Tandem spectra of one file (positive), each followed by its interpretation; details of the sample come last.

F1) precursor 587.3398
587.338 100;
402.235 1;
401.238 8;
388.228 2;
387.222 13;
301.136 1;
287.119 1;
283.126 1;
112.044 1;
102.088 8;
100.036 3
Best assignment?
[M+H]+ of C26H46N6O9; best candidate, uncertain: desmethylenylnocardamine, O=C1CCC(=O)N(O)CCCCCNC(=O)CCC(=O)N(O)CCCCNC(=O)CCC(=O)N(O)CCCCCN1. Confidence 0.60. Eluted at 7.6 min.
Peak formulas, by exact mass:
- 402.235 C17H32N5O6+
- 587.338 precursor
Chance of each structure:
- desmethylenylnocardamine, O=C1CCC(=O)N(O)CCCCCNC(=O)CCC(=O)N(O)CCCCNC(=O)CCC(=O)N(O)CCCCCN1 as [M+H]+ (0.60)
- NCCCCN(O)C(=O)CCC(=O)NCCCCCN(O)C(=O)CCC(=O)NCCCCCN(O)C(=O)CCC(=O)O as [M+H-H2O]+ (0.04)
- something else (0.36)

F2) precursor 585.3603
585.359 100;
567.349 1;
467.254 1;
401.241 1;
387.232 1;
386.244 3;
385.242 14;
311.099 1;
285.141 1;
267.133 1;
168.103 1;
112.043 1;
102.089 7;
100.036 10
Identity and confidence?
[M+H]+ of C27H48N6O8; best candidate, uncertain: dehydroxynocardamine, O=C1CCC(O)=NCCCCCN=C(O)CCC(O)=NCCCCCN(O)C(=O)CCC(O)=NCCCCCN1O. Confidence 0.60. Eluted at 7.7 min.
Peak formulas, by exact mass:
- 401.241 C18H33N4O6+
- 467.254 C21H35N6O6+
- 567.349 C27H47N6O7+
- 585.359 precursor
Chance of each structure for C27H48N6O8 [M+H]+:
- dehydroxynocardamine, O=C1CCC(O)=NCCCCCN=C(O)CCC(O)=NCCCCCN(O)C(=O)CCC(O)=NCCCCCN1O (0.60)
- something else (0.40)

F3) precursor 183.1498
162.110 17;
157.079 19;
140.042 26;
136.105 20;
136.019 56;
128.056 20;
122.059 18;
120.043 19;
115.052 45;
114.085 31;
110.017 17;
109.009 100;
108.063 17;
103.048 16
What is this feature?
Unknown. Eluted at 7.8 min.

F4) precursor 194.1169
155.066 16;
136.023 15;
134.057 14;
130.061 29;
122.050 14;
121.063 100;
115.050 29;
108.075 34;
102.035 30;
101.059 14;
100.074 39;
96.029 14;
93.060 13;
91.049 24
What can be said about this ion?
Ion C11H16NO2+, likely [M+H]+ of C11H15NO2; structure open. Some main peaks are unassigned, so the spectrum may be mixed. Eluted at 7.8 min.

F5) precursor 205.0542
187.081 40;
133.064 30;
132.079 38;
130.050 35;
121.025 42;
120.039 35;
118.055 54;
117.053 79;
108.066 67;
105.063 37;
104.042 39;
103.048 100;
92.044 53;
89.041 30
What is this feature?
Fragments with one fitting formula: 103.048 C3H7N2O2+. Eluted at 8.1 min.

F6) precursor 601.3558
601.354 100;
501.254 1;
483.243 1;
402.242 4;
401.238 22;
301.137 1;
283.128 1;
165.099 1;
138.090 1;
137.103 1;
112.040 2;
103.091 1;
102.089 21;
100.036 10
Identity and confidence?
[M+H]+ of C27H48N6O9; best candidate, uncertain: deferrioxamine E, O=C1CCC(O)=NCCCCCN(O)C(=O)CCC(O)=NCCCCCN(O)C(=O)CCC(O)=NCCCCCN1O. Class: Macrolactams. Confidence 0.70. Eluted at 8.2 min.
Peak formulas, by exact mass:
- 112.040 C5H6NO2+
- 138.090 C8H12NO+
- 601.354 precursor
Chance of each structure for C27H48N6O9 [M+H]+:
- deferrioxamine E, O=C1CCC(O)=NCCCCCN(O)C(=O)CCC(O)=NCCCCCN(O)C(=O)CCC(O)=NCCCCCN1O (0.70)
- something else (0.30)

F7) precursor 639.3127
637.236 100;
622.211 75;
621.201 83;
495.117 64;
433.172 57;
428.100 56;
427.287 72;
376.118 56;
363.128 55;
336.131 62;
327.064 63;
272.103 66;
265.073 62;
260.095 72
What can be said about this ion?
Ion formula probably C27H48KN6O9+. Another ion of the same compound would help confirm this. Confidence 0.81. Eluted at 8.2 min.
Peak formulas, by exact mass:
- 428.100 C15H23KN3O9+

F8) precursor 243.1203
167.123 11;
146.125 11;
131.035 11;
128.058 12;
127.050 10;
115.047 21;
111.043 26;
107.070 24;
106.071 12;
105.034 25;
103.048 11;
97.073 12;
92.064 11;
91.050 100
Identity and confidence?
Unknown. Eluted at 8.3 min.

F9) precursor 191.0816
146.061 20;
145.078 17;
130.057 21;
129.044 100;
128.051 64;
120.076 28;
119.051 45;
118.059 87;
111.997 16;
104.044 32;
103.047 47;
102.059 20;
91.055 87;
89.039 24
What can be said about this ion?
Ion C10H11N2O2+, likely [M+H]+ of C10H10N2O2; structure open. Eluted at 8.3 min.

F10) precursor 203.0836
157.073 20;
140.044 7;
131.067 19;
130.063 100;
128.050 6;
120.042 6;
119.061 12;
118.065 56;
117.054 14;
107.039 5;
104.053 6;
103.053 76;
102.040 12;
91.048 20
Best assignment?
Ion C11H11N2O2+, likely [M+H]+ of C11H10N2O2; structure open. Confidence 0.82. Eluted at 8.4 min.
Peak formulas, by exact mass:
- 103.053 C8H7+
- 118.065 C8H8N+
- 119.061 C7H7N2+
- 128.050 C9H6N+
- 130.063 C9H8N+
Chance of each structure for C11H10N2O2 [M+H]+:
- Vasicinone, O=c1c2ccccc2nc2n1CCC2O (0.07)
- 3-methyl-4-(phenyliminomethyl)-2H-1,2-oxazol-5-one, Cc1[nH]oc(=O)c1C=Nc1ccccc1 (0.04)
- Imino-tryptophan, N=C(Cc1c[nH]c2ccccc12)C(=O)O (0.04)
- something else (0.85)

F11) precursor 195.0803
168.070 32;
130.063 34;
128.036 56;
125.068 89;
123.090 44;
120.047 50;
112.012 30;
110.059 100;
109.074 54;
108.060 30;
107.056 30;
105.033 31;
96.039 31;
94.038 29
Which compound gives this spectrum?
Mass differences fit C2H5NO2 to 120.047. Eluted at 8.4 min.

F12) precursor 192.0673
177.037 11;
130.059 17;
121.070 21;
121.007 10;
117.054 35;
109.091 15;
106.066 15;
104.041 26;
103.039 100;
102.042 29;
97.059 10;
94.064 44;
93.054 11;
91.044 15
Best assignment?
Mass differences fit C3H2O3 to 106.066. Fragments with one fitting formula: 117.054 C5H9O3+, 93.054 C3H9O3+. Candidate ion formulas, none certain: C10H10NO3+, score 0.33. Eluted at 8.6 min.

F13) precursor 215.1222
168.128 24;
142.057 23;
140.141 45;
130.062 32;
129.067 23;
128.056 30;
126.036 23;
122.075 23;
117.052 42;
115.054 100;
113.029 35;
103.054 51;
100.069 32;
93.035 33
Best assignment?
Unassigned. Eluted at 8.6 min.

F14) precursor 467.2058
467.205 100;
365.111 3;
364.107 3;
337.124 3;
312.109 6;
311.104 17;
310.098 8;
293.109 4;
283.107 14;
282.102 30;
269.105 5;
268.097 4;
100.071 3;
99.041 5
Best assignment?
Candidate ion formulas, none certain: C23H32KN4O4+, score 0.62. Top candidate: [M+K]+ of C23H32N4O4. Under C23H32KN4O4+: main product ions: 337.124 C13H22KN4O4+, 310.098 C20H17KN+, 282.102 C14H17KN3O+, 268.097 C16H14NO3+. Eluted at 8.8 min.

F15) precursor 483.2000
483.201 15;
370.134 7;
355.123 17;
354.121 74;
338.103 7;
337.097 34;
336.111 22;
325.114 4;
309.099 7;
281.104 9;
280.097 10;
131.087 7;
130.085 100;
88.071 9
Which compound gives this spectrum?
[M+H]+ of C28H26N4O4; a weak lead is 7-Hydroxystaurosporine, CNC1CC2OC(C)(C1OC)n1c3ccccc3c3c4c(c5c6ccccc6n2c5c31)C(=O)NC4O or something close to it. Class: Indoles and derivatives. Confidence 0.52. Eluted at 8.9 min.
Peak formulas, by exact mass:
- 130.085 C6H12NO2+
- 280.097 C17H14NO3+
- 336.111 C22H14N3O+
- 354.121 C22H16N3O2+
- 370.134 C26H16N3+
- 483.201 precursor
Chance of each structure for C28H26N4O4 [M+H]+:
- 7-Hydroxystaurosporine, CNC1CC2OC(C)(C1OC)n1c3ccccc3c3c4c(c5c6ccccc6n2c5c31)C(=O)NC4O (0.18)
- 5'-Hydroxy-staurosporine, CNC1C(O)C2OC(C)(C1OC)n1c3ccccc3c3c4c(c5c6ccccc6n2c5c31)C(=O)NC4 (0.08)
- CNC1CC2OC(C)(C1CO)n1c3ccccc3c3c4c(c5c6ccccc6n2c5c31)C(=O)NC4O (0.03)
- CNC1CC2OC(C)(C1OC)n1c3ccc(O)cc3c3c4c(c5c6ccccc6n2c5c31)C(=O)NC4 (0.03)
- something else (0.68)

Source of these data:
Organism: Streptomyces fradiae
Mass spectrometer: micrOTOF-Q II
Study design: Marine bacteria isolates were grown in A1 liquid medium and extracted with ethyl acetate for molecular networking. Isolates are annotated with insecticidal and cytotoxic activity and origin.
Preparation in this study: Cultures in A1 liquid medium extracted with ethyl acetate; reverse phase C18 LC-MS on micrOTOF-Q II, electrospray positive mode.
Medium: A1 liquid medium
Method: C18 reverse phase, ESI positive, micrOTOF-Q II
Extract: ethyl acetate
Material: bacterial culture extract
Insecticidal activity class: A
Study: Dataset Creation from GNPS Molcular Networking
Keywords: Marine, Bacteria
Repository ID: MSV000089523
